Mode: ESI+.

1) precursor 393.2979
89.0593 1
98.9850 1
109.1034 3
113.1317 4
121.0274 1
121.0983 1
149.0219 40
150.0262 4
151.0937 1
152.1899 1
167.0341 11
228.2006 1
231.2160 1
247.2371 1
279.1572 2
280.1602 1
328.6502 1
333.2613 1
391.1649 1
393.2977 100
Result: Tentative composition C24H41O4+. This scan alone may not settle the call. Eluted at 503 s.

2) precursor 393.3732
81.0706 7 C6H9+
105.0699 14 C8H9+
109.1012 100 C8H13+
110.0947 5
110.1071 6
121.0249 9
137.1315 8 C10H17+
149.0208 20
165.0878 6
167.0365 6
181.9487 6
185.1298 8
201.1844 8 C12H25O2+
227.2025 8
239.1333 6
242.0565 6
265.1279 10
280.1574 6
283.2988 9 C19H39O+
347.2269 6
377.3420 9 C25H45O2+
391.3043 11
391.3986 6
Result: Tentative composition C26H49O2+. Eluted at 505 s.
Ranked candidates for C26H48O2 [M+H]+: geranyl hexadecanoate, CCCCCCCCCCCCCCCC(=O)OCC=C(C)CCC=C(C)C 0.08 | [(9Z,12Z)-octadeca-9,12-dienyl] octanoate, CCCCCC=CCC=CCCCCCCCCOC(=O)CCCCCCC 0.04 | something else 0.88

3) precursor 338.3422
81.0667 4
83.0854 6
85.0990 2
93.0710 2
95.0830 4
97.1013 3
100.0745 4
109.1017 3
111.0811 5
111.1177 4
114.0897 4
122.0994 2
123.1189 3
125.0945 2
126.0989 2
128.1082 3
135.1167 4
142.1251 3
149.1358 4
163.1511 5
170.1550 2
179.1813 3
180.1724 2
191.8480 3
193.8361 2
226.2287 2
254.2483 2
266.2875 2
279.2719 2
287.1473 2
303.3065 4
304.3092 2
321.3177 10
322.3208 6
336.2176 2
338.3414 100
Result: Composition C22H44NO+; not identified further. Eluted at 504 s.

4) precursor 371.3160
83.0477 12
101.0626 15
102.0624 4
111.0428 27
129.0540 100 C6H9O3+
130.0567 10
145.0325 4
147.0647 53 C6H11O4+
148.0703 5
155.0875 3
175.1496 4
239.1524 4
241.1786 12 C14H25O3+
245.1886 4
259.1858 5
266.2883 3
267.0040 3
268.9878 3
269.2854 4
311.2399 5
321.3463 4
352.3547 6
354.3380 4
355.0477 3
369.2549 4
369.3492 3
Result: Likely Di(2-ethylhexyl) adipate, CCCCC(CC)COC(=O)CCCCC(=O)OCC(CC)CCCC (C22H42O4, [M+H]+). Class: Fatty Acyls. Eluted at 502 s.
Ranked candidates for C22H42O4 [M+H]+: Di(2-ethylhexyl) adipate, CCCCC(CC)COC(=O)CCCCC(=O)OCC(CC)CCCC 0.83 | something else 0.17

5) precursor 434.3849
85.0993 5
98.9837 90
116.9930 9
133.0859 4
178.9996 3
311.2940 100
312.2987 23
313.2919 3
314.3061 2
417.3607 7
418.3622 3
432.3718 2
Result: Composition C24H52NO5+; not identified further. Much of the strong signal is not assigned to this ion. Eluted at 494 s.

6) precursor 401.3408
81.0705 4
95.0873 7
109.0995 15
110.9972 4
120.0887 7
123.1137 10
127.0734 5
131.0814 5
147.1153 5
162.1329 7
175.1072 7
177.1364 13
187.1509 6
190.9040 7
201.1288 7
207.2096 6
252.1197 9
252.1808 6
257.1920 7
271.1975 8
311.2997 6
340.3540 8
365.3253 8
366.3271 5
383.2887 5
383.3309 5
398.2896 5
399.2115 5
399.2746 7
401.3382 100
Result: Tentative composition C27H45O2+. Eluted at 489 s.

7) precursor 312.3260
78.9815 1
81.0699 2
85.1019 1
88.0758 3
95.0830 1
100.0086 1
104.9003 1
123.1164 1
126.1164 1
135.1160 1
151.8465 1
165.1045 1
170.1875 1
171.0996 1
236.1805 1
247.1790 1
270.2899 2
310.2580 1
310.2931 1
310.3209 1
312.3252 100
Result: Composition C20H42NO+; not identified further. Eluted at 486 s.

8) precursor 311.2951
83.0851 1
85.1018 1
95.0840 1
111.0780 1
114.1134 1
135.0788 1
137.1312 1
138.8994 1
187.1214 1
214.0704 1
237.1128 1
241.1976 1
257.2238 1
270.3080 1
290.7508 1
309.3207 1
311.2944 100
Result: Composition C20H39O2+; not identified further. This scan alone may not settle the call. Eluted at 484 s.

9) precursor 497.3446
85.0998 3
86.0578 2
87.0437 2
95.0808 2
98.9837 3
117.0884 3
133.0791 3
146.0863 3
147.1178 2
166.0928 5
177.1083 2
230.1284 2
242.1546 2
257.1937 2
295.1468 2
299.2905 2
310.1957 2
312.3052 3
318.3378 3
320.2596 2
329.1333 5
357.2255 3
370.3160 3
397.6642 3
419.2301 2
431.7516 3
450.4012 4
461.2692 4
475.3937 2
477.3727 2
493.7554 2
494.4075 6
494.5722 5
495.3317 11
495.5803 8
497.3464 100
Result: Tentative composition C28H49O7+. This scan alone may not settle the call. Eluted at 482 s.

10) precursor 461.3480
87.0439 5 C4H7O2+
97.1011 8 C7H13+
98.9830 5
117.9637 5
129.0717 4
131.0680 10
133.0869 17
152.0792 8
175.1210 5
177.1081 4
267.1688 6
267.2634 6
283.2628 100 C18H35O2+
284.2646 34
286.2634 6
295.2090 6
297.0749 6
310.3107 4
311.2925 25 C20H39O2+
313.2696 7
418.3728 8
458.7820 8
459.2920 9
Result: Tentative composition C25H49O7+. This scan alone may not settle the call. Eluted at 481 s.
Ranked candidates for C25H48O7 [M+H]+: CCCCCCCCCCCCCCCC(=O)OCCOCCOCCOCCC(=O)O 0.08 | CCCCCCCCCCCCCCCC(=O)OCCOCCOCCOCC(=O)OC 0.07 | something else 0.85

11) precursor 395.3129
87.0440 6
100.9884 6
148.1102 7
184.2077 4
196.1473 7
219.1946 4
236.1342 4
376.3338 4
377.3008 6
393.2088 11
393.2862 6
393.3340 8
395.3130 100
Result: Tentative composition C24H43O4+. This scan alone may not settle the call. Eluted at 496 s.

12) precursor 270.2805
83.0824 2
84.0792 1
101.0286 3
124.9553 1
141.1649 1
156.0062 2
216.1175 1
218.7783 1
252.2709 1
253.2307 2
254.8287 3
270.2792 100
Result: Composition C17H36NO+; not identified further. This scan alone may not settle the call. Eluted at 489 s.

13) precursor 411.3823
83.0628 3
99.1222 5
109.1000 100 C8H13+
110.1048 7
125.1337 4
127.1128 24
128.1103 2
150.0677 3
267.2633 3
301.1439 2
342.2862 2
351.1761 4
371.1581 3
393.3813 4
394.3233 2
394.3701 2
395.2049 2
395.3782 2
406.0007 2
409.3636 3
Result: Likely formula C26H50O3 ([M+H]+, ion C26H51O3+). This scan alone may not settle the call. Eluted at 503 s.

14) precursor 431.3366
91.0371 3
98.9834 10
103.0398 2
133.0895 2
135.0765 2
154.1115 2
165.0942 3
166.0868 3
194.9921 3
213.0093 2
237.0370 2
269.1136 2
272.2446 3
283.2634 7 C18H35O2+
311.2940 100 C20H39O2+
311.3380 3
312.3007 20
313.2993 3
387.2429 2
391.3101 3
413.2485 3
429.2888 5
Result: Tentative composition C24H47O6+. This scan alone may not settle the call. Eluted at 485 s.

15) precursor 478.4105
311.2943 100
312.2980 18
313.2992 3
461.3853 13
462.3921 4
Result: Composition C26H56NO6+; not identified further. Much of the strong signal is not assigned to this ion. Eluted at 491 s.

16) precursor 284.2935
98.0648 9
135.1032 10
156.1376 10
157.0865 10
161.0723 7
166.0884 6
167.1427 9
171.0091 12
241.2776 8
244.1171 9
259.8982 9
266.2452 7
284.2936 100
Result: Composition C18H38NO+; not identified further. This scan alone may not settle the call. Eluted at 499 s.

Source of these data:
Source: Homo sapiens
Mass spectrometer: maXis impact HD
Study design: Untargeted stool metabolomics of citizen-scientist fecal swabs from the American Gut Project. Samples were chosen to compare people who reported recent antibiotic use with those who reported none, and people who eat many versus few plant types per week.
Material: stool (fecal swab)
Extract: 90% ethanol-water
Method: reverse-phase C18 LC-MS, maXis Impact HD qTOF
Data set: American Gut Phase 1 - Metabolomics
